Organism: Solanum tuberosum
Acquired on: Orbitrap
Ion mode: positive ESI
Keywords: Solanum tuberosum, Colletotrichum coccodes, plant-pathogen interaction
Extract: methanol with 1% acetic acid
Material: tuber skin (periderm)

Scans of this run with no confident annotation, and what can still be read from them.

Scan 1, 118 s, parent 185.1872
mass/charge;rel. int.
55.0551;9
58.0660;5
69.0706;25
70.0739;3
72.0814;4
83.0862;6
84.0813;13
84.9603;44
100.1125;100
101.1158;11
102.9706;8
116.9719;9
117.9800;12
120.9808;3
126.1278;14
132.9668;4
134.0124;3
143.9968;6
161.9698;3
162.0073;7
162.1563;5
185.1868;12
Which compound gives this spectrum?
Fragments with one fitting formula: 126.1278 C8H16N+.

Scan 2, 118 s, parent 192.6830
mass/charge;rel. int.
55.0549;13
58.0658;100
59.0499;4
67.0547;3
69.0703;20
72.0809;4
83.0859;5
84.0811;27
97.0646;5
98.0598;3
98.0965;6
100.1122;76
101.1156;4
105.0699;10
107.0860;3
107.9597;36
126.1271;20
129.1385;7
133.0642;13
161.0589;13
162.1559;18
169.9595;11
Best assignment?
Not annotated.

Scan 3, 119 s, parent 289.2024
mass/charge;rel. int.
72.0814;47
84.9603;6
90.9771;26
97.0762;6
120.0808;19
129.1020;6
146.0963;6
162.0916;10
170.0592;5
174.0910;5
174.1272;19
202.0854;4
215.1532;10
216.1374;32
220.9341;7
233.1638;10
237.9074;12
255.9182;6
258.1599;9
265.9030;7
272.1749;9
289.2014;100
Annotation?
Losses from the precursor: CH5N to 258.1599. Fragments with one fitting formula: 174.1272 C12H16N+, 146.0963 C10H12N+, 120.0808 C8H10N+, 97.0762 C5H9N2+, 72.0814 C4H10N+. Possible markers: 120.0808 (phenylalanine immonium).

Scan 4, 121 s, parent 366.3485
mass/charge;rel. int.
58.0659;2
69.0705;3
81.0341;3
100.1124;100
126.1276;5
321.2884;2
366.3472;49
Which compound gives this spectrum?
Formula candidates: C22H44N3O+ 0.69. Top candidate: [M+H]+ of C22H43N3O. Under C22H44N3O+: main product ions: 126.1276 C8H16N+, 100.1124 C6H14N+.

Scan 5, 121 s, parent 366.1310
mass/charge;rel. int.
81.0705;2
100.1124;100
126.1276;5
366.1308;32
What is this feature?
Tentatively n-feruloyl-3-methoxytyramine, COc1cc(C=CC(=O)NCCc2ccc(O)c(OC)c2)ccc1O (C19H21NO5, [M+Na]+). This ion alone may not settle the call.
Annotated peaks: 366.1308: C19H21NNaO5+ precursor | 126.1276: C8H16N+ | 100.1124: C6H14N+

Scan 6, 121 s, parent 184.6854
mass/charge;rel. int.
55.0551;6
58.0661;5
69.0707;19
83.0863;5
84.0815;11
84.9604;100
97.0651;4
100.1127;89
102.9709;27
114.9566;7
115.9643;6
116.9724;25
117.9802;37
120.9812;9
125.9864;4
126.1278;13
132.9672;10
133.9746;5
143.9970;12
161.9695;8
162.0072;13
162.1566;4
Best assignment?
No confident match or formula.

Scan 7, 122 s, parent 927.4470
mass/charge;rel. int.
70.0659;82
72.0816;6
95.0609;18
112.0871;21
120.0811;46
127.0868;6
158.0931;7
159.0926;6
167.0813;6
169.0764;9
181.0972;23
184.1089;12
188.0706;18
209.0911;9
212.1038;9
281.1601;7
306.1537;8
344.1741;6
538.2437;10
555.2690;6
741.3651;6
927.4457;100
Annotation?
Tentative composition C45H59N12O10+.
Annotated peaks: 927.4457: C45H59N12O10+ precursor | 306.1537: C9H20N7O5+ | 212.1038: C9H14N3O3+ | 209.0911: C8H11N5O2+• | 188.0706: C11H10NO2+ | 184.1089: C8H14N3O2+ | 181.0972: C9H13N2O2+ | 169.0764: C11H9N2+ | 167.0813: C8H11N2O2+ | 159.0926: C10H11N2+ | 158.0931: C6H12N3O2+ | 127.0868: C6H11N2O+ | 120.0811: C8H10N+ | 112.0871: C5H10N3+ | 95.0609: C5H7N2+ | 72.0816: C4H10N+ | 70.0659: C4H8N+

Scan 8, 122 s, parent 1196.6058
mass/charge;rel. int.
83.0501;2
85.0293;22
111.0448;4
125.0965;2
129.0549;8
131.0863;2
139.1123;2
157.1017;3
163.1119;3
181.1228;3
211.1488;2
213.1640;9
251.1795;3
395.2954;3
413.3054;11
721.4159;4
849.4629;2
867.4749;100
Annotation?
Ion C56H94NO26+, likely [M+NH4]+ of C56H90O26; structure open.
Annotated peaks: 867.4749: C45H71O16+ | 413.3054: C27H41O3+ | 213.1640: C16H21+ | 129.0549: C6H9O3+ | 111.0448: C6H7O2+ | 85.0293: C4H5O2+

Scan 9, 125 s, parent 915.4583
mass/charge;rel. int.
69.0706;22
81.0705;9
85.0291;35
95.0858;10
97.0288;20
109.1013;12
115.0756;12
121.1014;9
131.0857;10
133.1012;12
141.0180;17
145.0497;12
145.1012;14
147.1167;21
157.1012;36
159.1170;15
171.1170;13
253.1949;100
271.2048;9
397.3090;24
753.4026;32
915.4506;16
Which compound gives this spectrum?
Tentative composition C45H71O19+.
Annotated peaks: 915.4506: C45H71O19+ precursor | 397.3090: C27H41O2+ | 271.2048: C19H27O+ | 253.1949: C19H25+ | 171.1170: C13H15+ | 159.1170: C12H15+ | 157.1012: C12H13+ | 147.1167: C11H15+ | 145.1012: C11H13+ | 145.0497: C6H9O4+ | 141.0180: C6H5O4+ | 133.1012: C10H13+ | 131.0857: C10H11+ | 121.1014: C9H13+ | 115.0756: C6H11O2+ | 109.1013: C8H13+ | 97.0288: C5H5O2+ | 95.0858: C7H11+ | 85.0291: C4H5O2+ | 81.0705: C6H9+ | 69.0706: C5H9+

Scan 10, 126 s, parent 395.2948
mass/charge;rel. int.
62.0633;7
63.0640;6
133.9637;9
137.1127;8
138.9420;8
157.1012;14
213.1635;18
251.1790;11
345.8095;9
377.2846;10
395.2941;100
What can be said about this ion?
Tentative composition C27H39O2+.
Annotated peaks: 395.2941: C27H39O2+ precursor | 377.2846: C27H37O+ | 251.1790: C19H23+ | 213.1635: C16H21+ | 157.1012: C12H13+
Ranked candidates for C27H38O2 [M+H]+: C=C1C(=CC=C2CCCC3(C)C(CCC4=CC(=O)CCC4)CCC23)CCCC1O, p=11% | C=C1C(=CC=C2CCCC3(C)C2CCC3C(C)C#CC=C(C)C)CC(O)CC1O, p=7% | C=C1C(=CC=C2CCCC3(C)C2CCC3C(C)C=CC(=O)C2CC2)CCCC1O, p=5% | Cc1cccc2c1CCC1C2CCC2(C)C1CC1OC3(CCC(C)CO3)C(C)C12, p=4% | something else, p=73%

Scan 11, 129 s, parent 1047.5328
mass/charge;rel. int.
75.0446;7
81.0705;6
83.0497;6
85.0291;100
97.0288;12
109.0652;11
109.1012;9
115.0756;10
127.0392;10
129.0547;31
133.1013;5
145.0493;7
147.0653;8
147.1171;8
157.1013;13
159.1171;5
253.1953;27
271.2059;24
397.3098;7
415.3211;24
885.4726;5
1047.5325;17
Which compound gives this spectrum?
Ion C51H83O22+, likely [M+H-H2O]+ of C51H84O23; structure open.
Annotated peaks: 1047.5325: C51H83O22+ precursor | 885.4726: C41H73O20+ | 415.3211: C27H43O3+ | 397.3098: C27H41O2+ | 271.2059: C19H27O+ | 253.1953: C19H25+ | 159.1171: C12H15+ | 157.1013: C12H13+ | 147.1171: C11H15+ | 147.0653: C6H11O4+ | 145.0493: C6H9O4+ | 133.1013: C10H13+ | 129.0547: C6H9O3+ | 127.0392: C6H7O3+ | 115.0756: C6H11O2+ | 109.1012: C8H13+ | 109.0652: C7H9O+ | 97.0288: C5H5O2+ | 85.0291: C4H5O2+ | 83.0497: C5H7O+ | 81.0705: C6H9+ | 75.0446: C3H7O2+
Ranked candidates for C51H84O23 [M+H-H2O]+: CC(CCC1(O)OC2CC3C4CC=C5CC(OC6OC(COC7OC(CO)C(O)C(O)C7O)C(O)C(O)C6OC6OC(C)C(O)C(O)C6O)CCC5(C)C4CCC3(C)C2C1C)COC1OC(CO)C(O)C(O)C1O, p=7% | Protodeltonin, CC(CCC1(O)OC2CC3C4CC=C5CC(OC6OC(CO)C(OC7OC(CO)C(O)C(O)C7O)C(O)C6OC6OC(C)C(O)C(O)C6O)CCC5(C)C4CCC3(C)C2C1C)COC1OC(CO)C(O)C(O)C1O, p=4% | something else, p=89%

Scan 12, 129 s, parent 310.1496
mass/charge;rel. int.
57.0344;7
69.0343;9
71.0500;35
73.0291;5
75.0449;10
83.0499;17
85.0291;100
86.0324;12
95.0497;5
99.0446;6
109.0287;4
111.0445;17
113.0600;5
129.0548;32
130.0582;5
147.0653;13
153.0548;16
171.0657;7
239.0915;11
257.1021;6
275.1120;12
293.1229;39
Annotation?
Tentative composition C12H24NO8+. This ion alone may not settle the call.
Annotated peaks: 293.1229: C12H21O8+ | 275.1120: C12H19O7+ | 257.1021: C12H17O6+ | 239.0915: C12H15O5+ | 153.0548: C8H9O3+ | 147.0653: C6H11O4+ | 129.0548: C6H9O3+ | 113.0600: C6H9O2+ | 111.0445: C6H7O2+ | 109.0287: C6H5O2+ | 99.0446: C5H7O2+ | 95.0497: C6H7O+ | 85.0291: C4H5O2+ | 83.0499: C5H7O+ | 75.0449: C3H7O2+ | 73.0291: C3H5O2+ | 71.0500: C4H7O+ | 69.0343: C4H5O+ | 57.0344: C3H5O+

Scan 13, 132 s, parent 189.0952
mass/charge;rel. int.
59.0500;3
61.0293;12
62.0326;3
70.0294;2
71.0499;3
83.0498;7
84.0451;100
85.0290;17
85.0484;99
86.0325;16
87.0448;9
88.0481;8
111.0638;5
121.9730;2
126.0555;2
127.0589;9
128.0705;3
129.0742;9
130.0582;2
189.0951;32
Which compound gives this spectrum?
The ion is C8H14NO4+. What was isolated is the M+1 isotope of that ion.

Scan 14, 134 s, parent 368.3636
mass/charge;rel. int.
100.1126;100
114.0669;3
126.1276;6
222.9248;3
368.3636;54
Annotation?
Ion C22H46N3O+, likely [M+H]+ of C22H45N3O; structure open.
Annotated peaks: 368.3636: C22H46N3O+ precursor | 126.1276: C8H16N+ | 100.1126: C6H14N+
Ranked candidates for C22H45N3O [M+H]+: C=CCCCCCCCC(=O)N(CCCCN(C)C)CCCCN(C)C (in silico), p=20% | something else, p=80%

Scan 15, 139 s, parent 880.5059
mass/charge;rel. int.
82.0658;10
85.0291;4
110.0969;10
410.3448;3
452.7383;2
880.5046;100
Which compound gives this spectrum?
Fragments with one fitting formula: 110.0969 C7H12N+, 85.0291 C4H5O2+, 82.0658 C5H8N+.

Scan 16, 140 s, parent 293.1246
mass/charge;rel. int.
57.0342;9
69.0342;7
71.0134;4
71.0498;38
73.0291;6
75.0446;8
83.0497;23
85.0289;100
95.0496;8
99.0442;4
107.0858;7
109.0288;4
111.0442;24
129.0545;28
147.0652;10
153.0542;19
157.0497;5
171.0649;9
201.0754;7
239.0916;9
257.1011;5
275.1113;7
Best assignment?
Tentative composition C12H21O8+. A better scan would help confirm this.
Annotated peaks: 257.1011: C12H17O6+ | 239.0916: C12H15O5+ | 201.0754: C9H13O5+ | 171.0649: C8H11O4+ | 157.0497: C7H9O4+ | 153.0542: C8H9O3+ | 147.0652: C6H11O4+ | 129.0545: C6H9O3+ | 111.0442: C6H7O2+ | 109.0288: C6H5O2+ | 107.0858: C8H11+ | 99.0442: C5H7O2+ | 95.0496: C6H7O+ | 85.0289: C4H5O2+ | 83.0497: C5H7O+ | 75.0446: C3H7O2+ | 73.0291: C3H5O2+ | 71.0498: C4H7O+ | 69.0342: C4H5O+ | 57.0342: C3H5O+
Ranked candidates for C12H22O9 [M+H-H2O]+: alpha-Rha-(1->2)-Rha, CC1OC(OC2C(O)OC(C)C(O)C2O)C(O)C(O)C1O, p=12% | something else, p=88%

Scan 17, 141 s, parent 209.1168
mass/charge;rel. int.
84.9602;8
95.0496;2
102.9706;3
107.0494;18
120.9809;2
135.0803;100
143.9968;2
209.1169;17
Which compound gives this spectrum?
Tentative composition C12H17O3+. A better scan would help confirm this.
Annotated peaks: 209.1169: C12H17O3+ precursor | 135.0803: C9H11O+ | 107.0494: C7H7O+

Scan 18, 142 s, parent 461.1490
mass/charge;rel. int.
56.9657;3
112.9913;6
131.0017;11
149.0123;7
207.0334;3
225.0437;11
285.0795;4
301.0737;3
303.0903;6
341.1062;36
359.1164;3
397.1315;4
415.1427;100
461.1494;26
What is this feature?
Losses from the precursor: CH2O2 to 415.1427. Formula candidates: C21H25N4O6S+ 0.48.

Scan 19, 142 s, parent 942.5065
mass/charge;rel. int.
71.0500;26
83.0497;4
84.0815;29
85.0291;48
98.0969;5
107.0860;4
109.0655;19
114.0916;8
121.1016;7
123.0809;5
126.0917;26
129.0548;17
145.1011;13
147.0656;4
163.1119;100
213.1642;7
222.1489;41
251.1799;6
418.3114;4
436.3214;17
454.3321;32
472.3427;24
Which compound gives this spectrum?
Fragments with one fitting formula: 145.1011 C11H13+, 129.0548 C6H9O3+, 126.0917 C7H12NO+, 121.1016 C9H13+, 114.0916 C6H12NO+, 109.0655 C7H9O+, 85.0291 C4H5O2+, 84.0815 C5H10N+, 71.0500 C4H7O+. Possible markers: 84.0815 (lysine or pipecolate immonium).

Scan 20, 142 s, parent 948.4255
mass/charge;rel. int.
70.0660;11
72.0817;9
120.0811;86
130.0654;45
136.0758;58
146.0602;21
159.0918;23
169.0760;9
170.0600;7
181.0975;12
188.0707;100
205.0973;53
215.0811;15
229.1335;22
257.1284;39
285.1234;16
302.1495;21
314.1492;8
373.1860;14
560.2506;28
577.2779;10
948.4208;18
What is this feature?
Ion C49H58N9O11+, likely [M+H]+ of C49H57N9O11; structure open. Likely class: Carboxylic acids and derivatives.
Annotated peaks: 948.4208: C49H58N9O11+ precursor | 302.1495: C16H20N3O3+ | 285.1234: C16H17N2O3+ | 257.1284: C15H17N2O2+ | 229.1335: C14H17N2O+ | 215.0811: C12H11N2O2+ | 205.0973: C11H13N2O2+ | 188.0707: C11H10NO2+ | 181.0975: C9H13N2O2+ | 170.0600: C11H8NO+ | 169.0760: C11H9N2+ | 159.0918: C10H11N2+ | 146.0602: C9H8NO+ | 136.0758: C8H10NO+ | 130.0654: C9H8N+ | 120.0811: C8H10N+ | 72.0817: C4H10N+ | 70.0660: C4H8N+

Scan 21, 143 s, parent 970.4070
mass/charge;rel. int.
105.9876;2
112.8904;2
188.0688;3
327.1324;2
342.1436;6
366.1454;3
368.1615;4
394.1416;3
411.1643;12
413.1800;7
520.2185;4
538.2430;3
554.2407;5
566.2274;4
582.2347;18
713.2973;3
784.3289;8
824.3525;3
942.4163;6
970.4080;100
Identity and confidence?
Ion C49H57N9NaO11+, likely [M+Na]+ of C49H57N9O11; structure open. This ion alone may not settle the call.
Annotated peaks: 970.4080: C49H57N9NaO11+ precursor | 942.4163: C48H57N9NaO10+

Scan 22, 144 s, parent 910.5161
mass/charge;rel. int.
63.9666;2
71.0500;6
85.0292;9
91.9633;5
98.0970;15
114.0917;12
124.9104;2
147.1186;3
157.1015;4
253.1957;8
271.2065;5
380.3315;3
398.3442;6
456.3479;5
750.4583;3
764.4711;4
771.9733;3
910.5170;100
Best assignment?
Tentative composition C47H76NO16+.
Annotated peaks: 910.5170: C47H76NO16+ precursor | 750.4583: C44H64NO9+ | 456.3479: C29H46NO3+ | 398.3442: C27H44NO+ | 380.3315: C27H42N+ | 271.2065: C19H27O+ | 253.1957: C19H25+ | 157.1015: C12H13+ | 114.0917: C6H12NO+ | 98.0970: C6H12N+ | 85.0292: C4H5O2+ | 71.0500: C4H7O+
Ranked candidates for C47H75NO16 [M+H]+: CC(=O)OC1CC(C)CN2C3CC4C5CC=C6CC(OC7OC(CO)C(OC8OC(C)C(O)C(O)C8O)C(O)C7OC7OC(C)C(O)C(O)C7O)CCC6(C)C5CCC4(C)C3C(C)C12, p=20% | something else, p=80%
